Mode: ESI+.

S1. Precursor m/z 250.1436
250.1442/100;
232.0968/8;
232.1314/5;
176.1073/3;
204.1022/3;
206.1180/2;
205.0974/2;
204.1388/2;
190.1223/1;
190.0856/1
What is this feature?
Unassigned. Observed at 124 s.

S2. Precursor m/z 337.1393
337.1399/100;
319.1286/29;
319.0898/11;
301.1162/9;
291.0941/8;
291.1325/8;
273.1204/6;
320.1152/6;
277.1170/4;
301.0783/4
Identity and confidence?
No annotation. Observed at 117 s.

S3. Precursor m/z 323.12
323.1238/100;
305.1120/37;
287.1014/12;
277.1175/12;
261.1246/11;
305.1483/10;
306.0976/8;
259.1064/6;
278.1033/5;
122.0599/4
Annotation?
No annotation. Observed at 110 s.

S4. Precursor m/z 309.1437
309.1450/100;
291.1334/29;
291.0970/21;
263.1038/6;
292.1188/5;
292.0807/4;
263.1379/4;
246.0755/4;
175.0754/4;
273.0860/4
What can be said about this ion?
No confident match or formula. Observed at 113 s.

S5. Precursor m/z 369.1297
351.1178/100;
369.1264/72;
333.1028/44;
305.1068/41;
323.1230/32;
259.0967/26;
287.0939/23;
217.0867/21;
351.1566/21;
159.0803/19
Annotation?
Not annotated. Observed at 124 s.

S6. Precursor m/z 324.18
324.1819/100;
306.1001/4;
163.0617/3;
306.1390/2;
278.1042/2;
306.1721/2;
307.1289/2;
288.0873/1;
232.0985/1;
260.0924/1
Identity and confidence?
No annotation. Observed at 123 s.

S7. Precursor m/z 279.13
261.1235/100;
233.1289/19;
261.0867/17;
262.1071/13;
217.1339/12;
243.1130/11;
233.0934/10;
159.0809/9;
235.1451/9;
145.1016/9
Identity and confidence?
Unknown. Observed at 122 s.

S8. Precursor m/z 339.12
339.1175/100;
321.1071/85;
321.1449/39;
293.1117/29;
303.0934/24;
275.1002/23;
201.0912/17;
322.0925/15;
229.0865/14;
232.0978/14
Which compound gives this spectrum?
No confident match or formula. Observed at 112 s.

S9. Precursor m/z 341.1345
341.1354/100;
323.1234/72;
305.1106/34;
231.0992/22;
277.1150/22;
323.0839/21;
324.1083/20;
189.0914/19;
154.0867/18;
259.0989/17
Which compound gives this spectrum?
Small ions: 154.0867 C8H12NO2+. Observed at 120 s.

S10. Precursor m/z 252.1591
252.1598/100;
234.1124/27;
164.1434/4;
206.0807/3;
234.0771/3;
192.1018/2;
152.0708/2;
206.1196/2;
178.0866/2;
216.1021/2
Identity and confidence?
Small ions: 164.1434 C11H18N+, 152.0708 C8H10NO2+. Observed at 122 s.

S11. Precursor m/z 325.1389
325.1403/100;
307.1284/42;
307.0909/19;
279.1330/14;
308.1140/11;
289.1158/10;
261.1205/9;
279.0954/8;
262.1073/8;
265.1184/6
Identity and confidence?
Unassigned. Observed at 122 s.

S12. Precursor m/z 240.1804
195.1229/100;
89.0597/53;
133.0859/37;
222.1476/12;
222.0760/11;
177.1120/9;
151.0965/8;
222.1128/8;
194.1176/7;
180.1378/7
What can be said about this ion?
No annotation. Observed at 98 s.

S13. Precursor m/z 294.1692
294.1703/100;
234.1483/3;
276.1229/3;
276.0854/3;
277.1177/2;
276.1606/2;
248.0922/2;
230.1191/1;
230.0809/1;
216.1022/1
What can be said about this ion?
Unassigned. Observed at 114 s.

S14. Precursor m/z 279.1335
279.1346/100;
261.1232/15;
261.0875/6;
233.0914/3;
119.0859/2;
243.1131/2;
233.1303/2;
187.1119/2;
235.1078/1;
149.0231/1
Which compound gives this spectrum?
Small ions: 119.0859 C9H11+. Observed at 116 s.

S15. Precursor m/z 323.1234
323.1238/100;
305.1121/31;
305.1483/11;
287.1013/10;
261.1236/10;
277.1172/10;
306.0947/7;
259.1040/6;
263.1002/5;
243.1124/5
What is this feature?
No annotation. Observed at 116 s.

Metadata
Source given for the study: environmental samples
Mass spectrometer: Q Exactive
Sample: method: C18 reverse phase, positive ESI, Q Exactive; extract: PPL solid-phase extraction, methanol elution; material: seawater dissolved organic matter
Dataset: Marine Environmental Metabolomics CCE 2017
